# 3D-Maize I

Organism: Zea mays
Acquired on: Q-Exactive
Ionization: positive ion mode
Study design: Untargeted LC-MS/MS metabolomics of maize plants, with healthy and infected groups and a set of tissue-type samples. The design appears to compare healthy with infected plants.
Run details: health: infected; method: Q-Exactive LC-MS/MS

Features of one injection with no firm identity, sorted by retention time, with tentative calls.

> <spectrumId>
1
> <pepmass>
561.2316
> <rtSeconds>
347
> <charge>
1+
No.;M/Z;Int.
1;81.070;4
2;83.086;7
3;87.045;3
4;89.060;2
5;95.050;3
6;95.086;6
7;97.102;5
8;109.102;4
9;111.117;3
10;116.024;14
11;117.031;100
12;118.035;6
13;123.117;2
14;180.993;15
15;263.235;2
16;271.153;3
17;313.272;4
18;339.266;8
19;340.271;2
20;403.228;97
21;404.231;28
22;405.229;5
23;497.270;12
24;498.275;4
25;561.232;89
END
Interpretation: Likely formula C28H42O6S2 ([M+Na]+, ion C28H42NaO6S2+).
Structure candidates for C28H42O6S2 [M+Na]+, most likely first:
CCCCCCCCCCCCCCCC(S(=O)(=O)Oc1ccccc1)S(=O)(=O)Oc1ccccc1 (in silico): 18%
other: 82%
Peaks:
m/z 81.070 C6H9+
m/z 83.086 C6H11+
m/z 95.086 C7H11+
m/z 97.102 C7H13+
m/z 116.024 C6H5NaO+•
m/z 117.031 C6H6NaO+
m/z 180.993 C6H6NaO3S+
m/z 339.266 C22H36NaO+
m/z 497.270 C28H42NaO4S+ loss of O2S
m/z 561.232 C28H42NaO6S2+ precursor

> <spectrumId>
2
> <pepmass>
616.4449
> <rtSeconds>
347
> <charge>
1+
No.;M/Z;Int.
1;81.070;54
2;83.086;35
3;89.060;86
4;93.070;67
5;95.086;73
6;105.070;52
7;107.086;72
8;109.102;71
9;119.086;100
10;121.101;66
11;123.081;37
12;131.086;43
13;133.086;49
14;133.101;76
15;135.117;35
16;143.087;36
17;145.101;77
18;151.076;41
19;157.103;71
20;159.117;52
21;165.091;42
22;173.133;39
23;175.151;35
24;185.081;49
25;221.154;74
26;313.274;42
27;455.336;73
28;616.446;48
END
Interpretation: By mass alone: 173.133 C13H17+, 159.117 C12H15+, 145.101 C11H13+, 135.117 C10H15+, 133.101 C10H13+, 133.086 C6H13O3+, 131.086 C10H11+, 123.081 C8H11O+, 121.101 C9H13+, 119.086 C9H11+, 109.102 C8H13+, 107.086 C8H11+, 105.070 C8H9+, 95.086 C7H11+, 93.070 C7H9+, 89.060 C4H9O2+, 83.086 C6H11+, 81.070 C6H9+. Commonly read as 133.086 (polyethylene glycol unit), 89.060 (polyethylene glycol unit), though other structures fit. Candidate ion formulas, none certain: C33H62NO9+ (95% of fragment height).

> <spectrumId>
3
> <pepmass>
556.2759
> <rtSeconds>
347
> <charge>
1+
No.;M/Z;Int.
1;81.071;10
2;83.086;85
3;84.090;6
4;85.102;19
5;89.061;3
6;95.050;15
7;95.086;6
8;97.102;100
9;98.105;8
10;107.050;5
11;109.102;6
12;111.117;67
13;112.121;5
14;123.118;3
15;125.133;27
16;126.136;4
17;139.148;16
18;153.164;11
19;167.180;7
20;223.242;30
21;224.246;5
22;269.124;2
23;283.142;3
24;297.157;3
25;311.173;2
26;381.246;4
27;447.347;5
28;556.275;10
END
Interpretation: Likely formula C28H42O6S2 ([M+NH4]+, ion C28H46NO6S2+). This ion alone may not settle the call.
Peaks:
m/z 81.071 C6H9+
m/z 83.086 C6H11+
m/z 85.102 C6H13+
m/z 95.050 C6H7O+
m/z 95.086 C7H11+
m/z 97.102 C7H13+
m/z 107.050 C7H7O+
m/z 109.102 C8H13+
m/z 111.117 C8H15+
m/z 125.133 C9H17+
m/z 139.148 C10H19+
m/z 153.164 C11H21+
m/z 167.180 C12H23+
m/z 223.242 C16H31+
m/z 381.246 C22H37O3S+ loss of C6H9NO3S
m/z 556.275 C28H46NO6S2+ precursor

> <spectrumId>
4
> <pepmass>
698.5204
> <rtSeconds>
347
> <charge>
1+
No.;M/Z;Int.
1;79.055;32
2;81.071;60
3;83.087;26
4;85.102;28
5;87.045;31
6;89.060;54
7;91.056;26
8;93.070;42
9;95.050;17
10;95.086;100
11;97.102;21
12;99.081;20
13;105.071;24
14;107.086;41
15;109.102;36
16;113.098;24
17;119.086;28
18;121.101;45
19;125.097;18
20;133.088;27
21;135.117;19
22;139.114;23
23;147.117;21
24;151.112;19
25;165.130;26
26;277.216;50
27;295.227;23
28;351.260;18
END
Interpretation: Best ion formula, uncertain: C39H72NO9+.
Peaks:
m/z 79.055 C6H7+
m/z 81.071 C6H9+
m/z 85.102 C6H13+
m/z 87.045 C4H7O2+
m/z 93.070 C7H9+
m/z 95.050 C6H7O+
m/z 95.086 C7H11+
m/z 97.102 C7H13+
m/z 99.081 C6H11O+
m/z 105.071 C8H9+
m/z 107.086 C8H11+
m/z 109.102 C8H13+
m/z 119.086 C9H11+
m/z 121.101 C9H13+
m/z 125.097 C8H13O+
m/z 135.117 C10H15+
m/z 147.117 C11H15+
m/z 151.112 C10H15O+
m/z 277.216 C18H29O2+
m/z 295.227 C18H31O3+

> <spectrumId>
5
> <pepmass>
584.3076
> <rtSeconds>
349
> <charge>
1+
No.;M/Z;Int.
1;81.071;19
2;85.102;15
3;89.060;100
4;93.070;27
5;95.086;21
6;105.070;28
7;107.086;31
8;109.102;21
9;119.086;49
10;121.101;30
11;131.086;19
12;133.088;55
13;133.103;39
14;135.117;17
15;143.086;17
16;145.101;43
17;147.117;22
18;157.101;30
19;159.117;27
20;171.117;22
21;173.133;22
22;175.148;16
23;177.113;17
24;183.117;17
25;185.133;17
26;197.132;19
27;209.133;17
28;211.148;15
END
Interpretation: By mass alone: 173.133 C13H17+, 171.117 C13H15+, 159.117 C12H15+, 157.101 C12H13+, 147.117 C11H15+, 145.101 C11H13+, 143.086 C11H11+, 135.117 C10H15+, 131.086 C10H11+, 121.101 C9H13+, 119.086 C9H11+, 109.102 C8H13+, 107.086 C8H11+, 105.070 C8H9+, 95.086 C7H11+, 93.070 C7H9+, 89.060 C4H9O2+, 85.102 C6H13+, 81.071 C6H9+. Commonly read as 89.060 (polyethylene glycol unit), though other structures fit.

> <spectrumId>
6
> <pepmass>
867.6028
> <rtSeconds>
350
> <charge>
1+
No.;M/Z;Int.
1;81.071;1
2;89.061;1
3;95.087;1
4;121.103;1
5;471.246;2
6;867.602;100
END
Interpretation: The ion is C43H88NaO15+. This ion alone may not settle the call.

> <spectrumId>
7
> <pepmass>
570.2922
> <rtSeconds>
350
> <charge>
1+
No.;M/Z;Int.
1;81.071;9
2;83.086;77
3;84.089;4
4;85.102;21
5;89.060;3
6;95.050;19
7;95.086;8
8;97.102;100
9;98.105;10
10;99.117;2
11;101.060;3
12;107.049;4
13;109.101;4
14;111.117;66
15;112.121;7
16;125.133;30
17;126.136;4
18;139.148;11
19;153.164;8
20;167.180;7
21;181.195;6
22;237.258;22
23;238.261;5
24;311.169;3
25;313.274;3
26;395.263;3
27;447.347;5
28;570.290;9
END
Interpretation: Candidate ion formulas, none certain: C28H44NO11+ (85% of fragment height). If right, neutral C28H40O11, [M+NH4]+. Under C28H44NO11+: peaks explained: 237.258 C17H33+, 181.195 C13H25+, 167.180 C12H23+, 153.164 C11H21+, 139.148 C10H19+, 125.133 C9H17+, 111.117 C8H15+, 109.101 C8H13+, 97.102 C7H13+, 95.086 C7H11+, 95.050 C6H7O+, 85.102 C6H13+, 83.086 C6H11+, 81.071 C6H9+.

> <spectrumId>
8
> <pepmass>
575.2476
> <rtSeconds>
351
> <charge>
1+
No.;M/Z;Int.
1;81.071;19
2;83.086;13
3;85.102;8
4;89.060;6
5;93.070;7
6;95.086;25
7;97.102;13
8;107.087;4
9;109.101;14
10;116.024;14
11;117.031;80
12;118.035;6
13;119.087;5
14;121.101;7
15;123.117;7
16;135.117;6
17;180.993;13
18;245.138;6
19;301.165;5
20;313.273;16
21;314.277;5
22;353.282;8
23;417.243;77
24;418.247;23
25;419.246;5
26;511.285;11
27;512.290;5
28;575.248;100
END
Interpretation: By mass alone: 135.117 C10H15+, 123.117 C9H15+, 121.101 C9H13+, 109.101 C8H13+, 97.102 C7H13+, 95.086 C7H11+, 93.070 C7H9+, 89.060 C4H9O2+, 85.102 C6H13+, 83.086 C6H11+, 81.071 C6H9+.

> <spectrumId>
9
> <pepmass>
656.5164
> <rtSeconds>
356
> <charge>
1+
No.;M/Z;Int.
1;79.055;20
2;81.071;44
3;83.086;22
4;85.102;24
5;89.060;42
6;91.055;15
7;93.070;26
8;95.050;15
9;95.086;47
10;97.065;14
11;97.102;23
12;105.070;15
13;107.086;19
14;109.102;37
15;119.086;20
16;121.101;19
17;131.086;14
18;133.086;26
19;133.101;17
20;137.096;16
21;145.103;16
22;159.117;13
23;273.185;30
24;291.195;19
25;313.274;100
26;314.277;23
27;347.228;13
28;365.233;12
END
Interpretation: By mass alone: 159.117 C12H15+, 133.101 C10H13+, 131.086 C10H11+, 121.101 C9H13+, 119.086 C9H11+, 109.102 C8H13+, 107.086 C8H11+, 105.070 C8H9+, 97.102 C7H13+, 97.065 C6H9O+, 95.086 C7H11+, 95.050 C6H7O+, 93.070 C7H9+, 91.055 C7H7+, 89.060 C4H9O2+, 85.102 C6H13+, 83.086 C6H11+, 81.071 C6H9+, 79.055 C6H7+. Commonly read as 91.055 (benzyl or tropylium), 89.060 (polyethylene glycol unit), though other structures fit.

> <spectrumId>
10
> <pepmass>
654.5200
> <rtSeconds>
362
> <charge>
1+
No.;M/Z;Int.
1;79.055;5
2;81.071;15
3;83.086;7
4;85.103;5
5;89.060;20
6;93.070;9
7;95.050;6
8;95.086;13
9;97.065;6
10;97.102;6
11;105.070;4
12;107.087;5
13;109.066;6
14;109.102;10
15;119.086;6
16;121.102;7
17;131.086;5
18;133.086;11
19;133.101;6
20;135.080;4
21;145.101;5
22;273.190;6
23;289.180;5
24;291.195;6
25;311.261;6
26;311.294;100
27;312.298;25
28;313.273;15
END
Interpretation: By mass alone: 145.101 C11H13+, 133.101 C10H13+, 131.086 C10H11+, 121.102 C9H13+, 119.086 C9H11+, 109.102 C8H13+, 97.102 C7H13+, 97.065 C6H9O+, 95.086 C7H11+, 95.050 C6H7O+, 93.070 C7H9+, 89.060 C4H9O2+, 83.086 C6H11+, 81.071 C6H9+, 79.055 C6H7+. Commonly read as 89.060 (polyethylene glycol unit), though other structures fit.

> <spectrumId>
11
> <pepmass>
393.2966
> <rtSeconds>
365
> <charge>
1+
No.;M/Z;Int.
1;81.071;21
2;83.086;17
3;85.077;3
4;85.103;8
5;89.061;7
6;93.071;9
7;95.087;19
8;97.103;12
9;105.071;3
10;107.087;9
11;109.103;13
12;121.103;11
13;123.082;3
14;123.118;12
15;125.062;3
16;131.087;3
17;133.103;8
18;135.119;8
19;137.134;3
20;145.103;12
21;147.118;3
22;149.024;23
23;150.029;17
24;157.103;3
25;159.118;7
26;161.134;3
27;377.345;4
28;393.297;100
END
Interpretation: Best ion formula, uncertain: C22H42NaO4+. This ion alone may not settle the call.

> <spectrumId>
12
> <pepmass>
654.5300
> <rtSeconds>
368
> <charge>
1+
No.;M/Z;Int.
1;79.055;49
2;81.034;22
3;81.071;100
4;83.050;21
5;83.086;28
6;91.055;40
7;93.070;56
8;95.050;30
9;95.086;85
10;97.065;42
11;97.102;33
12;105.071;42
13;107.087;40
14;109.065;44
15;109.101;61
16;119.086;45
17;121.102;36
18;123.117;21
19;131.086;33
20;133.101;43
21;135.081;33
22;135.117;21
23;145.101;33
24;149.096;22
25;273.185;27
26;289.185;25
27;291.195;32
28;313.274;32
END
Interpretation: Best ion formula, uncertain: C38H72NO7+. This ion alone may not settle the call.
Peaks:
m/z 79.055 C6H7+
m/z 81.034 C5H5O+
m/z 81.071 C6H9+
m/z 83.050 C5H7O+
m/z 83.086 C6H11+
m/z 91.055 C7H7+
m/z 93.070 C7H9+
m/z 95.050 C6H7O+
m/z 95.086 C7H11+
m/z 97.065 C6H9O+
m/z 97.102 C7H13+
m/z 109.065 C7H9O+
m/z 109.101 C8H13+
m/z 119.086 C9H11+
m/z 121.102 C9H13+
m/z 123.117 C9H15+
m/z 131.086 C10H11+
m/z 133.101 C10H13+
m/z 135.081 C9H11O+
m/z 135.117 C10H15+
m/z 145.101 C11H13+
m/z 149.096 C10H13O+
m/z 273.185 C18H25O2+
m/z 291.195 C18H27O3+
m/z 313.274 C19H37O3+

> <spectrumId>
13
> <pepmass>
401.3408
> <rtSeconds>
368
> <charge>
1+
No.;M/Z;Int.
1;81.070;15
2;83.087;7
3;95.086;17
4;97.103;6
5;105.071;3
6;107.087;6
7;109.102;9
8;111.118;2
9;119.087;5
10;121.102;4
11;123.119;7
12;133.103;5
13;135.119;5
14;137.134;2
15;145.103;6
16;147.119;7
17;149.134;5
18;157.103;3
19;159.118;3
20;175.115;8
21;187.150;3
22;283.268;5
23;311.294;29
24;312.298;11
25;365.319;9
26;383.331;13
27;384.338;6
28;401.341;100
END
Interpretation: Neutral losses: H2O to 383.331, 2 H2O to 365.319. Candidate ion formulas, none certain: C27H45O2+ (44% of fragment height). Under C27H45O2+: fragments: 383.331 C27H43O+, 365.319 C27H41+, 311.294 C20H39O2+, 109.102 C8H13+, 95.086 C7H11+, 81.070 C6H9+.

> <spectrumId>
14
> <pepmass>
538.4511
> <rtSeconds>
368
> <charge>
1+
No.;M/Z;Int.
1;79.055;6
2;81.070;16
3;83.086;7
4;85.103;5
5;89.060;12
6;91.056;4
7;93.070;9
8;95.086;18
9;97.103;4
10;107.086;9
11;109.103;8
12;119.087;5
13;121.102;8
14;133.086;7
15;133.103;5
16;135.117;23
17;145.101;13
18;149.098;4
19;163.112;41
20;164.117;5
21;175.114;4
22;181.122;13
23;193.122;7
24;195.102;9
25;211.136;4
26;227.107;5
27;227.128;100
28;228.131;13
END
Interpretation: By mass alone: 145.101 C11H13+, 135.117 C10H15+, 133.086 C6H13O3+, 121.102 C9H13+, 107.086 C8H11+, 95.086 C7H11+, 93.070 C7H9+, 89.060 C4H9O2+, 83.086 C6H11+, 81.070 C6H9+, 79.055 C6H7+.

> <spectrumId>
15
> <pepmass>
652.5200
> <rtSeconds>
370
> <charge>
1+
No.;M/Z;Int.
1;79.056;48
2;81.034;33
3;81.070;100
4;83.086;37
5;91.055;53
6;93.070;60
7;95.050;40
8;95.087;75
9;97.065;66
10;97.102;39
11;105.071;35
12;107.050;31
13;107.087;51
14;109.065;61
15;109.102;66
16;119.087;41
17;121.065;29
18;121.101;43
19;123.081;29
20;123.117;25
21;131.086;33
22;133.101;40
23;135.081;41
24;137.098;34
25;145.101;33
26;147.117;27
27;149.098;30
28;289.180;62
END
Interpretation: By mass alone: 147.117 C11H15+, 145.101 C11H13+, 133.101 C10H13+, 131.086 C10H11+, 123.117 C9H15+, 123.081 C8H11O+, 121.101 C9H13+, 121.065 C8H9O+, 109.102 C8H13+, 109.065 C7H9O+, 107.050 C7H7O+, 97.102 C7H13+, 97.065 C6H9O+, 95.050 C6H7O+, 93.070 C7H9+, 91.055 C7H7+, 83.086 C6H11+, 81.070 C6H9+, 81.034 C5H5O+. Commonly read as 91.055 (benzyl or tropylium), though other structures fit.

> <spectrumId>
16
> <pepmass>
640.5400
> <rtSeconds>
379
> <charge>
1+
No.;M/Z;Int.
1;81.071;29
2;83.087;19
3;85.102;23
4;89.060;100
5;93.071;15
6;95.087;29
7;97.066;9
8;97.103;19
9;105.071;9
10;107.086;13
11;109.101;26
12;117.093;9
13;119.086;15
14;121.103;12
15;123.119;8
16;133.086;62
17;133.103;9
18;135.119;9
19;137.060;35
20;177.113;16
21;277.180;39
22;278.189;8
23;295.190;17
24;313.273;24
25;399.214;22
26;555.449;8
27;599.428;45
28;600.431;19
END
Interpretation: [M+NH4]+ of C34H70O9; a weak lead is CCCCCCCCCCCCCCCCCCOCCOCCOCCOCCOCCOCCOCCOCCO or something close to it. This scan alone may not settle the call.
Structure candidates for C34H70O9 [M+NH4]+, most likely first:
CCCCCCCCCCCCCCCCCCOCCOCCOCCOCCOCCOCCOCCOCCO: 55%
other: 45%
Peaks:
m/z 81.071 C6H9+
m/z 85.102 C6H13+
m/z 107.086 C8H11+
m/z 109.101 C8H13+
m/z 119.086 C9H11+
m/z 137.060 C8H9O2+
m/z 277.180 C17H25O3+
m/z 295.190 C17H27O4+
m/z 313.273 C19H37O3+

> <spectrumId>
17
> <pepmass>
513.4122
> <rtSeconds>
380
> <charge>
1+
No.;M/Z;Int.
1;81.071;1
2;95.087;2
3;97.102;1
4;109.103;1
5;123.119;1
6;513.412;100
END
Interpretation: The ion is C28H58NaO6+. This ion alone may not settle the call.

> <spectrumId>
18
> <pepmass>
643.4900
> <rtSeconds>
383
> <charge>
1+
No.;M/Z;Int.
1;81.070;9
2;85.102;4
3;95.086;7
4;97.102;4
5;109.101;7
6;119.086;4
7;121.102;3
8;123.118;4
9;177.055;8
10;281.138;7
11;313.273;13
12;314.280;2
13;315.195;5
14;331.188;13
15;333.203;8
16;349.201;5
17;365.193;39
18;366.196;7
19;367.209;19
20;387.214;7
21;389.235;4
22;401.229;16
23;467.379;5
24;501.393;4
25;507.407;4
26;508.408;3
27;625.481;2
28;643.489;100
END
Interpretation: Candidate ion formulas, none certain: C35H67N2O8+ (88% of fragment height); C38H68NaO6+ (88% of fragment height). If right, neutral C35H66N2O8, [M+H]+. Under C35H67N2O8+: fragment formulas: 625.481 C35H65N2O7+, 507.407 C31H55O5+, 401.229 C19H33N2O7+, 387.214 C18H31N2O7+, 367.209 C15H31N2O8+, 365.193 C15H29N2O8+, 349.201 C20H29O5+, 333.203 C15H29N2O6+, 331.188 C15H27N2O6+, 315.195 C20H27O3+, 313.273 C19H37O3+, 281.138 C15H21O5+, 177.055 C10H9O3+, 123.118 C9H15+, 121.102 C9H13+, 119.086 C9H11+, 109.101 C8H13+, 97.102 C7H13+, 95.086 C7H11+, 85.102 C6H13+, 81.070 C6H9+.

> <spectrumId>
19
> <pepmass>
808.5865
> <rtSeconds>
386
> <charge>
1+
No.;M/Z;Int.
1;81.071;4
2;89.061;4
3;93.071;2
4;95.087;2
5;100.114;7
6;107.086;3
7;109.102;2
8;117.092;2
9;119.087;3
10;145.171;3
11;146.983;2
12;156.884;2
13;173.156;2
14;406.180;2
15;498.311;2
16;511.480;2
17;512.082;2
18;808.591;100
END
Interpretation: Best ion formula, uncertain: C46H83NO8P+.
